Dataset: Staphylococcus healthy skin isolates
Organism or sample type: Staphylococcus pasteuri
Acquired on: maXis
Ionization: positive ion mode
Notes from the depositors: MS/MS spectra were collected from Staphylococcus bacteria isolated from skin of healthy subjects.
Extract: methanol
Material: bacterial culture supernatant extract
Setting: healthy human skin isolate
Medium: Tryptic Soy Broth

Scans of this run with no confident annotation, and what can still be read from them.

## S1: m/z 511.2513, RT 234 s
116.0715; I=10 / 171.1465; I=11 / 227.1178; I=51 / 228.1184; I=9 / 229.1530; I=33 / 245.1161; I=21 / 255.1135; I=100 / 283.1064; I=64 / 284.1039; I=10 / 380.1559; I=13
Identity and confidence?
Ion formula probably C27H35N4O6+. (p = 0.64).
Peak formulas, by exact mass: 116.0715 C5H10NO2+; 227.1178 C14H15N2O+; 229.1530 C11H21N2O3+; 245.1161 C15H17O3+; 284.1039 C15H14N3O3+; 380.1559 C21H22N3O4+

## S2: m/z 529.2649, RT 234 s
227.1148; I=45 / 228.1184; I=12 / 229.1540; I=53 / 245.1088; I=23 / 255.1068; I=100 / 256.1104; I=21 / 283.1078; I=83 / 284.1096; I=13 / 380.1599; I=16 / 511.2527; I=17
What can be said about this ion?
Ion formula probably C27H37N4O7+. Another ion of the same compound would help confirm this. (p = 0.71).
Peak formulas, by exact mass: 229.1540 C11H21N2O3+; 255.1068 C10H15N4O4+; 283.1078 C16H15N2O3+; 511.2527 C27H35N4O6+ (H2O lost)

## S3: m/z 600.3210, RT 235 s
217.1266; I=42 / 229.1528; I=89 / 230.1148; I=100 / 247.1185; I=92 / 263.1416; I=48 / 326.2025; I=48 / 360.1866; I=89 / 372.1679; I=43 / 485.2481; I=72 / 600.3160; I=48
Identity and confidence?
Formula: undetermined. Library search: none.

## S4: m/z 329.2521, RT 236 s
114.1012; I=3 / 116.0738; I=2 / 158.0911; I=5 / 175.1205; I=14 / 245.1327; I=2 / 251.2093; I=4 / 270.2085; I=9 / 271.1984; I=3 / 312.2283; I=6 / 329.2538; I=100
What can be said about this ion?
Ion C16H33N4O3+, likely [M+H]+ of C16H32N4O3; structure open. (p = 0.81).
Peak formulas, by exact mass: 114.1012 C5H12N3+; 158.0911 C6H12N3O2+; 251.2093 C10H27N4O3+ (C6H6 lost); 270.2085 C15H28NO3+ (CH5N3 lost); 271.1984 C14H27N2O3+ (C2H6N2 lost); 312.2283 C16H30N3O3+ (NH3 lost); 329.2538 precursor

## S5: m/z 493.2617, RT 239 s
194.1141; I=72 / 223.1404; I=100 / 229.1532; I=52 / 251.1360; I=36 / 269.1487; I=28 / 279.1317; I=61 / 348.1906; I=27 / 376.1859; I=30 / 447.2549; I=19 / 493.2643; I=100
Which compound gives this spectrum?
Ion C24H37N4O7+, likely [M+H]+ of C24H36N4O7; structure open. (p = 0.82).
Peak formulas, by exact mass: 194.1141 C6H16N3O4+; 223.1404 C7H19N4O4+; 229.1532 C11H21N2O3+; 269.1487 C13H21N2O4+; 348.1906 C18H26N3O4+; 376.1859 C19H26N3O5+; 447.2549 C23H35N4O5+ (CH2O2 lost); 493.2643 precursor

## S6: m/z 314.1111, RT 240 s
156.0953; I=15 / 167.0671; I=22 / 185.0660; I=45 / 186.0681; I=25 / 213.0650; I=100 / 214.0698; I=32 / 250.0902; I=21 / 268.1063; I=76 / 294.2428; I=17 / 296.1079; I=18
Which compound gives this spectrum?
Neutral losses: CH2O2 to 268.1063. Formula: undetermined. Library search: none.

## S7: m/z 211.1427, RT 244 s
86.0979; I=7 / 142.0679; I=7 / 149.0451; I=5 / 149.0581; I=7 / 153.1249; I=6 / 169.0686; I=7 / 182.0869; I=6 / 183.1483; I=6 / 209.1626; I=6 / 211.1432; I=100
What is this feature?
Composition C11H19N2O2+; not identified further. A better scan would help confirm this.

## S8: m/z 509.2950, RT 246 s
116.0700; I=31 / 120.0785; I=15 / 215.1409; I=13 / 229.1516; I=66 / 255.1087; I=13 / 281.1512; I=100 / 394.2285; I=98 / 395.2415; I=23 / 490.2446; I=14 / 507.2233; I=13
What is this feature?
Small ions: 116.0700 C5H10NO2+. Formula: undetermined. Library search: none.

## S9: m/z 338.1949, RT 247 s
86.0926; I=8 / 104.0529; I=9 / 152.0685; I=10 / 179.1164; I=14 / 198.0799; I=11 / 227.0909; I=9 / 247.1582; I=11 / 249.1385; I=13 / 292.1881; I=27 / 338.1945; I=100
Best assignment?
Ion formula probably C18H28NO5+. A better scan would help confirm this. (p = 0.74).
Peak formulas, by exact mass: 227.0909 C11H15O5+; 292.1881 C17H26NO3+ (CH2O2 lost); 338.1945 precursor

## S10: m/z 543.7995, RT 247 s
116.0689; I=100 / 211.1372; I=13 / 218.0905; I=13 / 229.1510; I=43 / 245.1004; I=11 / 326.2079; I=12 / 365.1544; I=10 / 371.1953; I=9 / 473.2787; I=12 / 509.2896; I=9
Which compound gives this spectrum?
Small ions: 116.0689 C5H10NO2+. Formula: undetermined. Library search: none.

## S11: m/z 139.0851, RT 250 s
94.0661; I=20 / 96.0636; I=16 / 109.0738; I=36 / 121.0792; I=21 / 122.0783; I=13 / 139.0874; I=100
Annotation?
Ion C7H11N2O+, likely [M+H]+ of C7H10N2O; structure open.

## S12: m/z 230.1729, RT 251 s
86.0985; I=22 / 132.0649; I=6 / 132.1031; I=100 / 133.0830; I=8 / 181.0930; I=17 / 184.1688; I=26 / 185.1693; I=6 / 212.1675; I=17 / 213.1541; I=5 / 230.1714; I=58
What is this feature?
Neutral losses: CH2O2 to 184.1688. Small ions: 132.0649 C5H10NO3+. Candidate ion formulas, none certain: C12H24NO3+ 0.43. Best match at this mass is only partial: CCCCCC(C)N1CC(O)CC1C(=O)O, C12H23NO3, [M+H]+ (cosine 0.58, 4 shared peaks).

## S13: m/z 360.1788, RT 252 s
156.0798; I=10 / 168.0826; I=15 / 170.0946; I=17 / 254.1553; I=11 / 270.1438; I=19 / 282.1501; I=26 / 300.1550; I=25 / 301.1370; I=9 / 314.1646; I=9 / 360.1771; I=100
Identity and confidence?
Ion formula probably C20H26NO5+. A better scan would help confirm this. (p = 0.79).
Peak formulas, by exact mass: 156.0798 C11H10N+; 170.0946 C12H12N+; 254.1553 C17H20NO+; 282.1501 C18H20NO2+ (C2H6O3 lost); 360.1771 precursor

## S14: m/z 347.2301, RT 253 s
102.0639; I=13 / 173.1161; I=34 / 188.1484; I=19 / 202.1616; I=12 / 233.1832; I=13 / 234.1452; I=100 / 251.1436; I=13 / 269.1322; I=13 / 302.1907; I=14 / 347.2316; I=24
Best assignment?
Composition C20H31N2O3+; not identified further. A better scan would help confirm this. Some main peaks are unassigned, so the spectrum may be mixed.

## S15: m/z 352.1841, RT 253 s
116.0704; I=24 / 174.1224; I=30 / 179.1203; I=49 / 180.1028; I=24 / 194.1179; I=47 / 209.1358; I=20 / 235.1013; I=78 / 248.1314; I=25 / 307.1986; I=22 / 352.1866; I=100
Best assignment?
Ion formula probably C20H27NNaO3+. Another ion of the same compound would help confirm this.
